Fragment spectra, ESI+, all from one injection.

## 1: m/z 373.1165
85.0286:54 C4H5O2+, 87.0263:64 C4H7S+, 89.0234:32, 93.0005:49 C2H5O2S+, 105.0370:113 C4H9OS+, 120.9954:375 C3H5O3S+, 147.0477:70 C6H11O2S+, 193.0530:527 C7H13O4S+, 211.0636:999 C7H15O5S+
Annotation: Likely formula C13H24O10S ([M+H]+, ion C13H25O10S+). tR 5.5 min.

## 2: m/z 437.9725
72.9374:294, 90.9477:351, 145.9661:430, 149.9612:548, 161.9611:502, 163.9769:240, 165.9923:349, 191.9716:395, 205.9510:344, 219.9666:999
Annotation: Reads as inorganic or metal-containing ion. tR 5.5 min.

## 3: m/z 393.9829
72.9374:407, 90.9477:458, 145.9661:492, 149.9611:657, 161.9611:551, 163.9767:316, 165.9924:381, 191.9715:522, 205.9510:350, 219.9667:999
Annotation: Reads as inorganic or metal-containing ion. tR 5.6 min.

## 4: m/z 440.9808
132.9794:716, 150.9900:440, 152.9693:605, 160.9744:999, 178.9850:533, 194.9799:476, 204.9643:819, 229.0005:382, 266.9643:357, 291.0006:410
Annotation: Reads as inorganic or metal-containing ion. tR 5.6 min.

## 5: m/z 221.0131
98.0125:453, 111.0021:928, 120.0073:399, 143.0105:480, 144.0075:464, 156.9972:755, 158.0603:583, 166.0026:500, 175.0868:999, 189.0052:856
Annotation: Reads as calcium adduct ion (CaC6H12NO3Cl+). tR 5.6 min.

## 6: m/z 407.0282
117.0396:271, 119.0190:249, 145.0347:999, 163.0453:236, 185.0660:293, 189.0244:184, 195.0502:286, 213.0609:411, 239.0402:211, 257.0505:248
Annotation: No confident match or formula. tR 5.6 min.

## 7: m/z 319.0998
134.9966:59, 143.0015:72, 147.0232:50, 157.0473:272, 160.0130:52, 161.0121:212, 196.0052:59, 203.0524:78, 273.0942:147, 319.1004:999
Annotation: Likely formula C11H20O9 ([M+Na]+, ion C11H20NaO9+). tR 5.6 min.

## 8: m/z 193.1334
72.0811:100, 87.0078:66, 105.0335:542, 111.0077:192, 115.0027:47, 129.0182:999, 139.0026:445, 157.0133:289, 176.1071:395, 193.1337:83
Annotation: Ion formula C11H17N2O+; adduct and structure open. Some main peaks are unassigned, so the spectrum may be mixed. tR 5.6 min.

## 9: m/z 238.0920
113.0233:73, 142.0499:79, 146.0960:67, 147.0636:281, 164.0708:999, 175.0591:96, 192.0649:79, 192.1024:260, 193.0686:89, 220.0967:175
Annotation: Tentative composition C8H16NO7+. This ion alone may not settle the call. Some main peaks are unassigned, so the spectrum may be mixed. tR 5.7 min.

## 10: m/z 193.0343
72.0811:138, 87.0077:53 C3H3O3+, 105.0335:719, 111.0077:182 C5H3O3+, 115.0027:48 C4H3O4+, 120.9954:45, 129.0182:999 C5H5O4+, 139.0026:429, 157.0133:280 C6H5O5+, 176.1071:524
Annotation: [M+H]+ of C6H8O7, probably Citric acid, O=C(O)CC(O)(CC(=O)O)C(=O)O. tR 5.7 min.
Ranked candidates for C6H8O7 [M+H]+: Citric acid, O=C(O)CC(O)(CC(=O)O)C(=O)O: 87%; something else: 13%

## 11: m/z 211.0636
74.9902:127 C2H3OS+, 87.0264:193 C4H7S+, 89.0234:155 C3H5O3+, 93.0006:220 C2H5O2S+, 105.0370:504 C4H9OS+, 120.9955:999 C3H5O3S+, 121.0319:169 C4H9O2S+, 147.0475:239 C6H11O2S+, 193.0530:858 C7H13O4S+, 211.0635:420 precursor
Annotation: Likely formula C7H14O5S ([M+H]+, ion C7H15O5S+). tR 5.8 min.

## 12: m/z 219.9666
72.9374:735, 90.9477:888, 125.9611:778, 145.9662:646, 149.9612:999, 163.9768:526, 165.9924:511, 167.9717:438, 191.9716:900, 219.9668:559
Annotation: Reads as inorganic or metal-containing ion. tR 5.8 min.

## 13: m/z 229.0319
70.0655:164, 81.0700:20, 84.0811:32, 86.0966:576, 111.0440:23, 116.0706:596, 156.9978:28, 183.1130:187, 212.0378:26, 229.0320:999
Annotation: Not annotated. tR 5.8 min.

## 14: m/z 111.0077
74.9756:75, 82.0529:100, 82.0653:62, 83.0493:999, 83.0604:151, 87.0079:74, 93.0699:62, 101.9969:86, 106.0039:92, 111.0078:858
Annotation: Ion formula C5H3O3+; adduct and structure open. Possibly formed in the source. tR 5.9 min.

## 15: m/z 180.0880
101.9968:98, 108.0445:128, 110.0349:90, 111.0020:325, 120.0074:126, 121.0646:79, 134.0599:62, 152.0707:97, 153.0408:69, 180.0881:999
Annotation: Tentative composition C7H10N5O+. tR 5.9 min.

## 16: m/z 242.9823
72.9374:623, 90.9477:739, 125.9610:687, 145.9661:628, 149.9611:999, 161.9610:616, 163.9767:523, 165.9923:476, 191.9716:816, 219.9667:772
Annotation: Reads as inorganic or metal-containing ion. tR 6.0 min.

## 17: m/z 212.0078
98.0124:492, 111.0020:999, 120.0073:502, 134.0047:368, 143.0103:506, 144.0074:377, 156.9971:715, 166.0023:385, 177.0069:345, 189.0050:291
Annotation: Precursor loses CH2O2 to 166.0023. tR 6.0 min.

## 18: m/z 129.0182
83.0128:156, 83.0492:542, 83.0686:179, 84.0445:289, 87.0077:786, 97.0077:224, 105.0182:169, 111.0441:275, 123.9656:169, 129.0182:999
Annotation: Precursor loses C2H2O to 87.0077, CH2O2 to 83.0128. Small ions: 87.0077 C3H3O3+, 83.0128 C4H3O2+. tR 6.0 min.

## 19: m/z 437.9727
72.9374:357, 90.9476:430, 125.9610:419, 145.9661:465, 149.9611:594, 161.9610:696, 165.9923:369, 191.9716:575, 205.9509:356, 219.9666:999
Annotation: Reads as inorganic or metal-containing ion. tR 6.0 min.

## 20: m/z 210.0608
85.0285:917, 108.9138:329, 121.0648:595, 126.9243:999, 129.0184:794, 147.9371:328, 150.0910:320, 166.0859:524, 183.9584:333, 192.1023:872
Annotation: Ion formula C6H12NO7+; adduct and structure open. This scan alone may not settle the call. tR 6.0 min.

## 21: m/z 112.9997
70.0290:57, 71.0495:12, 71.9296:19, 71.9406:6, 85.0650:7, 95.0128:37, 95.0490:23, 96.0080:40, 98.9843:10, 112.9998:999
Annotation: Tentative composition CH6O4P+. tR 6.0 min.

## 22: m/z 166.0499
95.0491:90 C6H7O+, 108.0443:50 C6H6NO+, 110.0600:117 C6H8NO+, 120.0808:128, 122.0601:44 C7H8NO+, 123.0440:42 C7H7O2+, 138.0548:60 C7H8NO2+, 148.0757:22, 151.0265:61 C7H5NO3+•, 166.0500:999 precursor
Annotation: Likely formula C8H7NO3 ([M+H]+, ion C8H8NO3+). tR 6.1 min.
Ranked candidates for C8H7NO3 [M+H]+: Coixol, COc1ccc2nc(O)oc2c1: 45%; 5-methoxy-3H-1,3-benzoxazol-2-one, COc1ccc2oc(=O)[nH]c2c1: 11%; something else: 44%

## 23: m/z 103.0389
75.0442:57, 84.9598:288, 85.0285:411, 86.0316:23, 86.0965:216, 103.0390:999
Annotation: Precursor loses H2O to 85.0285, CO to 75.0442. Small ions: 85.0285 C4H5O2+, 75.0442 C3H7O2+. tR 6.1 min.

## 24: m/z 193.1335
72.0810:182 C4H10N+, 95.0490:32, 105.0335:999 C7H5O+, 134.0600:67 C8H8NO+, 176.1070:763 C11H14NO+, 193.1336:177 precursor
Annotation: Tentatively Aminobutyl benzamide, NCCCCNC(=O)c1ccccc1 (C11H16N2O, [M+H]+). Likely class: Benzene and substituted derivatives. tR 6.1 min.
Ranked candidates for C11H16N2O [M+H]+: Aminobutyl benzamide, NCCCCNC(=O)c1ccccc1: 68%; something else: 32%

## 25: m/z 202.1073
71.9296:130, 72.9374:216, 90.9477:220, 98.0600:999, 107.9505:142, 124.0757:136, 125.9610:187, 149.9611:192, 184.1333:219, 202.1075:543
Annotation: Ion formula C9H16NO4+; adduct and structure open. tR 6.1 min.

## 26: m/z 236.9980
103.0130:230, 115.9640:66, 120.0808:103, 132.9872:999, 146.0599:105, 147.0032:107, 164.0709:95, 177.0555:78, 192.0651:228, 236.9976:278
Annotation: Candidate ion formulas, none certain: C8H10ClO4S+ (34% of fragment height). tR 6.2 min.

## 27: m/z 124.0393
79.0543:13, 80.0496:59 C5H6N+, 81.0574:6, 82.0653:17, 94.0289:5 C5H4NO+, 96.0444:111 C5H6NO+, 96.0807:28, 97.0285:5 C5H5O2+, 112.0393:78, 124.0393:999 precursor
Annotation: Likely formula C6H5NO2 ([M+H]+, ion C6H6NO2+). tR 6.2 min.

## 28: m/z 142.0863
72.9373:55, 81.0699:112 C6H9+, 84.0809:126 C5H10N+, 96.0807:130 C6H10N+, 113.9637:87, 124.0757:170 C7H10NO+, 124.1118:48, 125.0596:68 C7H9O2+, 131.9744:47, 142.0863:999 precursor
Annotation: Tentative composition C7H12NO2+. tR 6.2 min.

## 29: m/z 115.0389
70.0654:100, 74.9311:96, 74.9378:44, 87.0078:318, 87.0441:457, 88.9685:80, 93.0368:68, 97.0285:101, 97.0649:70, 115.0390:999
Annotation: Precursor loses H2O to 97.0285, CO to 87.0441, C2H4 to 87.0078. Small ions: 97.0285 C5H5O2+, 87.0441 C4H7O2+, 87.0078 C3H3O3+. tR 6.3 min.

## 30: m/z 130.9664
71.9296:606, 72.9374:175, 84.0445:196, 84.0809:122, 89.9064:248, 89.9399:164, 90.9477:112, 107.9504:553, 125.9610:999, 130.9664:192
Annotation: Reads as inorganic or metal-containing ion. tR 6.4 min.

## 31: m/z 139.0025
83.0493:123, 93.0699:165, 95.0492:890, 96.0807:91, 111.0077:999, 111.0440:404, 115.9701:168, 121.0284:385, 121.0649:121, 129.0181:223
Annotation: Ion formula C6H3O4+; adduct and structure open. Some main peaks are unassigned, so the spectrum may be mixed. tR 6.4 min.

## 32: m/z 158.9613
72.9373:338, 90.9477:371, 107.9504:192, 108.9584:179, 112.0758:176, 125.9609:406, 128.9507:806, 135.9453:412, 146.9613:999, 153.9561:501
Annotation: Reads as inorganic or metal-containing ion. tR 6.5 min.

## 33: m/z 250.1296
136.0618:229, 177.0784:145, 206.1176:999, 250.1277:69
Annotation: Tentative composition C11H16N5O2+. This scan alone may not settle the call. tR 6.5 min.

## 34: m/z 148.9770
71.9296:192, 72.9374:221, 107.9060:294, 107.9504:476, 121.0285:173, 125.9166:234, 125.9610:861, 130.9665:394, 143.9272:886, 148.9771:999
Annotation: Reads as inorganic or metal-containing ion. tR 6.6 min.

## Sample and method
Organism or sample type: Solanum lycopersicum
MS platform: Q Exactive
Study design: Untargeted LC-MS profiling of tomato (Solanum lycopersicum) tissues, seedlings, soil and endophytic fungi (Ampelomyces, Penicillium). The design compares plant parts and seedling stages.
This injection: material: Leaves; method: Scherzo column, positive ESI, Q Exactive; extract: methanol-water (1:1)
Project: Tomato Endophyte Positive Mode
Accession: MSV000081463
